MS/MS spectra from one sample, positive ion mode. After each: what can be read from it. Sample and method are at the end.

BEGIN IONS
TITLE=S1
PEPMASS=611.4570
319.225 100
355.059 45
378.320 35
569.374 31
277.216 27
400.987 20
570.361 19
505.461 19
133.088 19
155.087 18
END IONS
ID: Fragments with one fitting formula: 155.087 C12H11+. Eluted at 7.3 min.

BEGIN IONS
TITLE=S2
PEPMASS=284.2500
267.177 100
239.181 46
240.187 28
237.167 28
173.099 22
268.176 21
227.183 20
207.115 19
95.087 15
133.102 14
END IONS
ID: Unassigned. Eluted at 6.4 min.

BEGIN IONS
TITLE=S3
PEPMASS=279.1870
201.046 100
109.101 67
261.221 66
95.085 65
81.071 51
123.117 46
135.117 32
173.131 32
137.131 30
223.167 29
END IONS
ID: Fragments with one fitting formula: 135.117 C10H15+, 123.117 C9H15+, 109.101 C8H13+, 81.071 C6H9+. Eluted at 7.1 min.

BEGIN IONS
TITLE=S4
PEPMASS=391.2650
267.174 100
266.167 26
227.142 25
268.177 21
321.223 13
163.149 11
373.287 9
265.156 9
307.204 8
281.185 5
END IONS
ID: Fragments with one fitting formula: 163.149 C12H19+. Formula candidates: C27H35O2+ 0.34. Eluted at 6.8 min.

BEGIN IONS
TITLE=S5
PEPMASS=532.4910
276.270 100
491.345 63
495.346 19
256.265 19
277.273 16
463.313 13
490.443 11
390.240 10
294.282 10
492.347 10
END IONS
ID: Losses from the precursor: C3H6 to 490.443. Eluted at 7.0 min.

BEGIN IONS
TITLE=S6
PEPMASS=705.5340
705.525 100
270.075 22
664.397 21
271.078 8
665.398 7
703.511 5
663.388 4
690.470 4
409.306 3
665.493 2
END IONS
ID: Unknown. Eluted at 6.7 min.

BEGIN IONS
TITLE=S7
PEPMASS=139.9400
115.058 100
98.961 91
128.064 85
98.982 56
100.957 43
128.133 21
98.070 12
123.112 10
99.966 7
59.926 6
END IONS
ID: Likely inorganic or metal-containing ion. A better scan would help confirm this. Eluted at 6.3 min.

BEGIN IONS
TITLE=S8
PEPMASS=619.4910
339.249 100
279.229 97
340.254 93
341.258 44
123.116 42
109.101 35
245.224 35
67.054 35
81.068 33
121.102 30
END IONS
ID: Fragments with one fitting formula: 121.102 C9H13+, 109.101 C8H13+, 67.054 C5H7+. Eluted at 6.8 min.

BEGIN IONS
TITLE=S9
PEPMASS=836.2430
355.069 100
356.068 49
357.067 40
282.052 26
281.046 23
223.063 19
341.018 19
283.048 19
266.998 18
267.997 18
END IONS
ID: Likely siloxane background ion. Eluted at 6.9 min.

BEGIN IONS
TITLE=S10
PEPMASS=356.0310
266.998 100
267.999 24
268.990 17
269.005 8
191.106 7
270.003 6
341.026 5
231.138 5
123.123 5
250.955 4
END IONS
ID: Likely siloxane background ion. A better scan would help confirm this. Eluted at 7.1 min.

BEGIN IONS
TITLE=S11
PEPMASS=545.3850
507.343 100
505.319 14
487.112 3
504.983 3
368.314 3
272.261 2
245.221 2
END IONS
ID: Tentative composition C31H54NaO6+. This ion alone may not settle the call. Eluted at 6.8 min.

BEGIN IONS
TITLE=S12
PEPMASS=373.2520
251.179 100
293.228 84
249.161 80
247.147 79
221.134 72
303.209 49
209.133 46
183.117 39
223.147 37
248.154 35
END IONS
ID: Unknown. Eluted at 6.4 min.

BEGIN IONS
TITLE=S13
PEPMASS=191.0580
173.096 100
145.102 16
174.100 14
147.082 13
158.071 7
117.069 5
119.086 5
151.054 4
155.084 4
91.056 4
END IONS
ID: No confident match or formula. Eluted at 6.5 min.

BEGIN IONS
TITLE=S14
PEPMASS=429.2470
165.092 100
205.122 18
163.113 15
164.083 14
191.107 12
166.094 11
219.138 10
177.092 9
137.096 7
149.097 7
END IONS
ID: Fragments with one fitting formula: 149.097 C10H13O+, 137.096 C9H13O+. Eluted at 6.3 min.

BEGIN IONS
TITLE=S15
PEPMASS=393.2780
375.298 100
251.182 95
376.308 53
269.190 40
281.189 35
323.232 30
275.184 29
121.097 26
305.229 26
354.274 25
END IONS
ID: Composition C27H37O2+; not identified further. A better scan would help confirm this. Eluted at 7.4 min.

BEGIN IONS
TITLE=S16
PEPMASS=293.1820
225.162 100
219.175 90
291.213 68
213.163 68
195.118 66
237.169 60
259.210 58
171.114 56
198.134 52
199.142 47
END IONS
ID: Unassigned. Eluted at 6.7 min.

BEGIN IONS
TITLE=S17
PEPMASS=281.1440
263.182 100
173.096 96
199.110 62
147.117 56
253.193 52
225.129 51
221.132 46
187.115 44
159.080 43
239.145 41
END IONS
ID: No confident match or formula. Eluted at 6.4 min.

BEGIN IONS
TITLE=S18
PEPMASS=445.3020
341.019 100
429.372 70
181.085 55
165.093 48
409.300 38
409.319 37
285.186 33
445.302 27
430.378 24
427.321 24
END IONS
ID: No annotation. Eluted at 6.4 min.

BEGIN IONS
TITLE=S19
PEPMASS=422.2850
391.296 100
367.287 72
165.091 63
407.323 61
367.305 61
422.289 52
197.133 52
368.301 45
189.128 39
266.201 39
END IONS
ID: Unknown. Eluted at 7.3 min.

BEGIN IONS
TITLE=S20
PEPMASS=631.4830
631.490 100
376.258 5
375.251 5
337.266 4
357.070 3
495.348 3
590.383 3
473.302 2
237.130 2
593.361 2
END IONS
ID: Formula candidates: C34H68N2O6P+ 0.43. Eluted at 6.6 min.

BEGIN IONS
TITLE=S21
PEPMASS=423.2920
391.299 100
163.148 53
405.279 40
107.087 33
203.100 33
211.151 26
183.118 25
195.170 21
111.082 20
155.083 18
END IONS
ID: Formula candidates: C28H39O3+ 0.63. Under C28H39O3+: fragment formulas: 405.279 C28H37O2+, 163.148 C12H19+. Eluted at 6.9 min.

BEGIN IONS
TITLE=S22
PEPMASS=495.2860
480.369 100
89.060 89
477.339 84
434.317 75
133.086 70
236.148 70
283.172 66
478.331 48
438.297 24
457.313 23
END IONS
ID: Fragments with one fitting formula: 133.086 C6H13O3+, 89.060 C4H9O2+. Possible markers: 133.086 (polyethylene glycol unit), 89.060 (polyethylene glycol unit). Eluted at 6.6 min.

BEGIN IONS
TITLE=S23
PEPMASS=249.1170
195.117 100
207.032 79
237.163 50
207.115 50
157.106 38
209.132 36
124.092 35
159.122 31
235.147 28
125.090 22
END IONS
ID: Unassigned. Eluted at 6.5 min.

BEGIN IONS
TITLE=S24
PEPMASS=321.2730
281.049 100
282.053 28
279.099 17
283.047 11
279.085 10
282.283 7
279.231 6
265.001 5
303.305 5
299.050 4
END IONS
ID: Likely siloxane background ion. Eluted at 6.9 min.

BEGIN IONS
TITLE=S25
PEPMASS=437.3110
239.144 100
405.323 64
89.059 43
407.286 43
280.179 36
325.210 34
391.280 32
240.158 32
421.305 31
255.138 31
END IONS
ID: Unassigned. Eluted at 6.8 min.

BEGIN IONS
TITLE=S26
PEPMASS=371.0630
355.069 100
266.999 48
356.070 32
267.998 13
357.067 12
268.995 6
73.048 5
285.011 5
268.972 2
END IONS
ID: Likely siloxane background ion. Eluted at 7.0 min.

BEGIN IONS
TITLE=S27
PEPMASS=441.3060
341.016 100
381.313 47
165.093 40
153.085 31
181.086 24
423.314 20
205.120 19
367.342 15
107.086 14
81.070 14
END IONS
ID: Fragments with one fitting formula: 107.086 C8H11+, 81.070 C6H9+. Eluted at 7.1 min.

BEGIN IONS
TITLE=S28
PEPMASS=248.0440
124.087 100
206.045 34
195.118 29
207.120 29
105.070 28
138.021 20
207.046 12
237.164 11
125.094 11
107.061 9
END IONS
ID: Fragments with one fitting formula: 124.087 C6H10N3+. Eluted at 6.8 min.

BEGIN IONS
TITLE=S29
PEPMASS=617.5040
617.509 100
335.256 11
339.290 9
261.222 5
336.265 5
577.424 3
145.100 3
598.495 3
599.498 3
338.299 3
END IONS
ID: No confident match or formula. Eluted at 7.3 min.

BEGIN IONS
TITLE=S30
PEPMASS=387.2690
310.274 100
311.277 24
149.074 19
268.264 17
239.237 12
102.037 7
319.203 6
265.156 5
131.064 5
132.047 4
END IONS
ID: Formula candidates: C20H39N2O3S+ 0.25. Eluted at 6.3 min.

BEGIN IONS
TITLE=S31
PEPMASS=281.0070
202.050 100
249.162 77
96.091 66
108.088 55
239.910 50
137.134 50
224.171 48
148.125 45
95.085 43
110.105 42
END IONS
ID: Unknown. Eluted at 7.1 min.

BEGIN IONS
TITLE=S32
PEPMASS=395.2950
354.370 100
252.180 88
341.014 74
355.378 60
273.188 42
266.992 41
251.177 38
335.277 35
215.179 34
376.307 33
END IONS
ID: Tentative composition C27H39O2+. Some main peaks are unassigned, so the spectrum may be mixed. Eluted at 7.3 min.

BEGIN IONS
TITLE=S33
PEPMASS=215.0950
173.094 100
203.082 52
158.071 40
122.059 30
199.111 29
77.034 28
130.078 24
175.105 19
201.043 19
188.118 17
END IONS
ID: Not annotated. Eluted at 6.5 min.

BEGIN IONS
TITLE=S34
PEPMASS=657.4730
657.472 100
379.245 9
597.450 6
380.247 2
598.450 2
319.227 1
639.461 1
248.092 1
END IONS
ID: Tentative composition C38H66NaO7+. Eluted at 6.6 min.
Peak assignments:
319.227 C20H31O3+
379.245 C20H36NaO5+
597.450 C36H62NaO5+
639.461 C38H64NaO6+
657.472 C38H66NaO7+ (precursor)

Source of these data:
Organism: Lecanicillium psalliotae
Mass spectrometer: Xevo TQ MS
Strain: H35
Medium: oats
Data set: L psaliote H35 pure compared on three substrates
